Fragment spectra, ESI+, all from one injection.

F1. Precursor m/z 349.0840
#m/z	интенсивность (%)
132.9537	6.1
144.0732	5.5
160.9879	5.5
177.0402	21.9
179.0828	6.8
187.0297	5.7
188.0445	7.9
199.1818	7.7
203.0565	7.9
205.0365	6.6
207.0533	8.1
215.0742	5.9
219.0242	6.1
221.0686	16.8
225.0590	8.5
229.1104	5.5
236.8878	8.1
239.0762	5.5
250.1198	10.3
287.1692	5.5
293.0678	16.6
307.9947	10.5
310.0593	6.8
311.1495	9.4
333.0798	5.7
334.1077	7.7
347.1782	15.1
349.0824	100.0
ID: Precursor loses C6H10O5 to 187.0297. Formula: undetermined. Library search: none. Retention 2.2 min.

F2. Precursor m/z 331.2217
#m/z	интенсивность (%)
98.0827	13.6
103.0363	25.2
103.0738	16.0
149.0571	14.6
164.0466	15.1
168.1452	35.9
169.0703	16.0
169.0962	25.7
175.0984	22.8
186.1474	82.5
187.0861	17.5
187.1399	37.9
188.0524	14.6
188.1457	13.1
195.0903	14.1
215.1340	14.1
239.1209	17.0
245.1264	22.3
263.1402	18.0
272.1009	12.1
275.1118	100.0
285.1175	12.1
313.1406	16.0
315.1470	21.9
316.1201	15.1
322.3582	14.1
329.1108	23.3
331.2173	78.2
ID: The ion is C16H31N2O5+. A better scan would help confirm this. Some main peaks are unassigned, so the spectrum may be mixed. Retention 2.2 min.

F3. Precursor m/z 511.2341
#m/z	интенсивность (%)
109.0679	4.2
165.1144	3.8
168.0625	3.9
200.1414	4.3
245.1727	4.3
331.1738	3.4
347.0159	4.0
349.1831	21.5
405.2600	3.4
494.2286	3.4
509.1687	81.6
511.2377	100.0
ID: Ion formula probably C20H40NaO13+. This ion alone may not settle the call. Retention 2.3 min.

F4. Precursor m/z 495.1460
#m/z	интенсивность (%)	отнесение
75.0420	5.4
101.0542	4.4
114.0897	4.4	C6H12NO+
125.0648	5.4
136.0817	5.2
142.8831	5.4
173.1355	5.2
177.0532	6.2
179.0609	5.5	C12H7N2+
185.1272	6.1	C9H17N2O2+
193.1273	4.7	C6H17N4O3+
194.0491	4.5
199.0975	5.5	C11H11N4+
201.0530	4.5
220.1096	6.1
234.0829	7.1	C6H17KN3O4+
251.1376	5.5
264.1074	5.0
277.1471	4.7	C10H21N4O5+
285.1001	4.7
336.2059	5.0
375.1972	8.4
376.1954	5.9
448.0431	5.4
475.1389	10.6
492.7609	5.4
493.1689	11.6
495.1492	100.0	C19H28KN4O9+ (precursor)
ID: Ion formula probably C19H28KN4O9+. This ion alone may not settle the call. (p = 0.79). Retention 2.3 min.

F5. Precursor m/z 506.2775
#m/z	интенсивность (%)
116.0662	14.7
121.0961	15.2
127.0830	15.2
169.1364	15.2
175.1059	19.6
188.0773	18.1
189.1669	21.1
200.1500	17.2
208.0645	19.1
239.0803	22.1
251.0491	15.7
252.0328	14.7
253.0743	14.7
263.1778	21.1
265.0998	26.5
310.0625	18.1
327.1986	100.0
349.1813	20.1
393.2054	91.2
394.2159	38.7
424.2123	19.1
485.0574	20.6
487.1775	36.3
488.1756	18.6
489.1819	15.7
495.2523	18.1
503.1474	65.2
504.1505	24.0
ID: Ion formula probably C20H44NO13+. A better scan would help confirm this. Retention 2.3 min.

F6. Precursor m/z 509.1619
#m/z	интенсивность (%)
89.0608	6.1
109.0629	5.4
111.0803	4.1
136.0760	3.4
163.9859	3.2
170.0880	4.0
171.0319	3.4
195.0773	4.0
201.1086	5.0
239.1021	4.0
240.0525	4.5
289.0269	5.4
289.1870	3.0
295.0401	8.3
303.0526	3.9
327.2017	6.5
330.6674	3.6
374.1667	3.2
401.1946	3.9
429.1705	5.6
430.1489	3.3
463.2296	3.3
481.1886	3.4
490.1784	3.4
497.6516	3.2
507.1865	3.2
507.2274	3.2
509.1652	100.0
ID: Ion formula probably C22H30NaO12+. A better scan would help confirm this. Retention 2.3 min.

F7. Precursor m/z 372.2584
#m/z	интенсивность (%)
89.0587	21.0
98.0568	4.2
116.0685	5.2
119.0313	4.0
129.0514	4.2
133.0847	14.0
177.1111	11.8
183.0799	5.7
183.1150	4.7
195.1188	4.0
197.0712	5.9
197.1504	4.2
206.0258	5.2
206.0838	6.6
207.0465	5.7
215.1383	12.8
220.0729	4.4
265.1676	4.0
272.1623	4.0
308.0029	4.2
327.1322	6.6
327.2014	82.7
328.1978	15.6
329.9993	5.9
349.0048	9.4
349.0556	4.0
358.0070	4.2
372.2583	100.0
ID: Precursor loses C2H7N to 327.2014. Low-mass fragments fit 116.0685 C5H10NO2+, 89.0587 C4H9O2+. Formula: undetermined. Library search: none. Retention 2.3 min.

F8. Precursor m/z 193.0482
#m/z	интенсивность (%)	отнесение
91.0530	24.9	C7H7+ (C3H2O4 lost)
116.0712	5.9
119.0475	44.7	C8H7O+ (C2H2O3 lost)
125.9633	4.0
126.9676	3.6
129.9416	5.9
135.0427	5.5	C8H7O2+ (C2H2O2 lost)
135.1045	4.2
143.9754	4.3
147.0420	13.8	C9H7O2+ (CH2O2 lost)
150.9323	6.2
162.9887	7.4
183.1444	4.9
187.0016	4.3
188.9274	6.4
193.0483	100.0	C10H9O4+ (precursor)
ID: Likely formula C10H8O4 ([M+H]+, ion C10H9O4+). A better scan would help confirm this. (p = 0.79). Retention 2.3 min.

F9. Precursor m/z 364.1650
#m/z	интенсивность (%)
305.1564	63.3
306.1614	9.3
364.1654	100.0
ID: The ion is C21H22N3O3+. A better scan would help confirm this. Retention 2.4 min.

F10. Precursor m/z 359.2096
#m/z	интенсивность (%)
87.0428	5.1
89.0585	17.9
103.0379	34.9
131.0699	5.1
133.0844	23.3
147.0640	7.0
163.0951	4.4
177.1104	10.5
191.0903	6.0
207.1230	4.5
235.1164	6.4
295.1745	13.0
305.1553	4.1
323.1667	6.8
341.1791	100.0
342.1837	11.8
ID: Reads as magnesium adduct ion (MgC17H35O4S+). (p = 0.81). Retention 2.4 min.

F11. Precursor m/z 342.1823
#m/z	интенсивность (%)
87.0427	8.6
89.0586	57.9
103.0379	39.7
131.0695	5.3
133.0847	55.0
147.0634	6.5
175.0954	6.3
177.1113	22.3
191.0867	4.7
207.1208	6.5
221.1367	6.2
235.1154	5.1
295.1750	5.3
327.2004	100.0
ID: Reads as magnesium adduct ion (MgC18H28N3S+). (p = 0.64). Retention 2.4 min.

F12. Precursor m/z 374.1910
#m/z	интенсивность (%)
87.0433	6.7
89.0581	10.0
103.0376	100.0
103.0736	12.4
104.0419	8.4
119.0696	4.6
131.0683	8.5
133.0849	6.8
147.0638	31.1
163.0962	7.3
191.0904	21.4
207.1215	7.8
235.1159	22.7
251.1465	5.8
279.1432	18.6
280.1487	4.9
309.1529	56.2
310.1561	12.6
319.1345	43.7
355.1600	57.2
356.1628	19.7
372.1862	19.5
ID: Low-mass fragments fit 103.0376 C4H7O3+, 89.0581 C4H9O2+, 87.0433 C4H7O2+. Formula: undetermined. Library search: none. Retention 2.4 min.

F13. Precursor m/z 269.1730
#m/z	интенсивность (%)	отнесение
81.0703	6.8	C6H9+ (C9H16O4 lost)
95.0835	10.3	C7H11+ (C8H14O4 lost)
105.0692	5.1	C8H9+ (C7H16O4 lost)
107.0862	8.4	C8H11+ (C7H14O4 lost)
119.0828	10.5
135.0784	12.7	C9H11O+ (C6H14O3 lost)
137.0609	6.7
145.1007	6.4	C11H13+ (C4H12O4 lost)
147.1187	8.4
149.0975	10.4
151.0699	6.4
151.1098	8.5	C10H15O+ (C5H10O3 lost)
163.1431	12.6
170.0639	6.0
173.1303	8.2	C13H17+ (C2H8O4 lost)
175.1161	12.6
179.1054	20.3	C11H15O2+ (C4H10O2 lost)
187.1474	8.1	C14H19+ (CH6O4 lost)
189.1231	8.1
191.1438	27.4	C13H19O+ (C2H6O3 lost)
193.1273	13.3
204.1321	4.9
205.1570	14.7	C14H21O+ (CH2O2 + H2O lost)
221.1467	6.4
233.1519	53.6	C15H21O2+ (2 H2O lost)
251.1154	6.2
251.1657	29.6
269.1729	100.0	C15H25O4+ (precursor)
ID: Ion formula probably C15H25O4+. (p = 0.85). Retention 2.4 min.

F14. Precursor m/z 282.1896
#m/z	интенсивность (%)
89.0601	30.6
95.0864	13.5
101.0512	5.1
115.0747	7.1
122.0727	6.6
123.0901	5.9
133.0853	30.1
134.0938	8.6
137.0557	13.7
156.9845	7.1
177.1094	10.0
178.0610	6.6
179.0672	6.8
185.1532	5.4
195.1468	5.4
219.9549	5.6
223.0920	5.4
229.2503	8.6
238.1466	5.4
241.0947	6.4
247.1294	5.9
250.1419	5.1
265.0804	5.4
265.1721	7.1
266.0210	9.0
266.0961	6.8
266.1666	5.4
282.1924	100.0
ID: Ion formula probably C12H28NO6+. A better scan would help confirm this. Retention 2.4 min.

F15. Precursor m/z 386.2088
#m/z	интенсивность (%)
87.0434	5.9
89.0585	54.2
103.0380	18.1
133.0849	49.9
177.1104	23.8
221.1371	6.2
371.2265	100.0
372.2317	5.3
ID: Reads as magnesium adduct ion (MgC13H34N2O9+). (p = 0.74). Retention 2.5 min.

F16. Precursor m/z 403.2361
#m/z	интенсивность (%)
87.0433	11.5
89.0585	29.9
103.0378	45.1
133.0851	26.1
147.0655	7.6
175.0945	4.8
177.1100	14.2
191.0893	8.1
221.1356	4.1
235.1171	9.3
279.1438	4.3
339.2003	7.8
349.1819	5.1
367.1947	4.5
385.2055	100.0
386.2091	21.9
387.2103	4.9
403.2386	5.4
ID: Reads as magnesium adduct ion (MgC14H36N4O6Na+). (p = 0.73). Retention 2.5 min.

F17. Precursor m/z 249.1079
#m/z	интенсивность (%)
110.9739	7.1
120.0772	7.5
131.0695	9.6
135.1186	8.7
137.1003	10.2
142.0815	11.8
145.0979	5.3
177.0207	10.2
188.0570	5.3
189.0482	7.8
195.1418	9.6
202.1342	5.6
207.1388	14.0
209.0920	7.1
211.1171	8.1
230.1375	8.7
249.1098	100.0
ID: Ion formula probably C12H18NaO4+. This ion alone may not settle the call. Retention 2.6 min.

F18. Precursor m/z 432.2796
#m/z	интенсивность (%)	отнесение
89.0587	33.5	C4H9O2+ (piece *CCOCCO)
133.0847	34.9	C6H13O3+ (piece *CCOCCOCCO)
177.1110	16.4	C8H17O4+ (piece *CCOCCOCCOCCO)
221.1375	6.3	C10H21O5+ (piece *CCOCCOCCOCCOCCO)
415.2530	100.0	C18H39O10+ (NH3 lost)
416.2564	17.0
432.2797	34.8	C18H42NO10+ (precursor)
ID: Likely Nonaethylene glycol, OCCOCCOCCOCCOCCOCCOCCOCCOCCO (C18H38O10, [M+NH4]+). Likely class: Organooxygen compounds. (p = 0.87). Retention 2.6 min.
Candidates for C18H38O10 [M+NH4]+, with the chance of each: Nonaethylene glycol, OCCOCCOCCOCCOCCOCCOCCOCCOCCO 0.87; not listed 0.13

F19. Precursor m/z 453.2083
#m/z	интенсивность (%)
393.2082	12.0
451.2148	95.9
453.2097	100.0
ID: The ion is C18H38KO10+. This ion alone may not settle the call. Retention 2.6 min.

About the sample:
Species: Homo sapiens
MS platform: maXis
Study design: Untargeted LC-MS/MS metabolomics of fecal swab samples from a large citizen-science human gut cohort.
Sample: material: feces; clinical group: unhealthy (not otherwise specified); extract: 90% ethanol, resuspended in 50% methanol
Data set: AmericanGut3K dataset
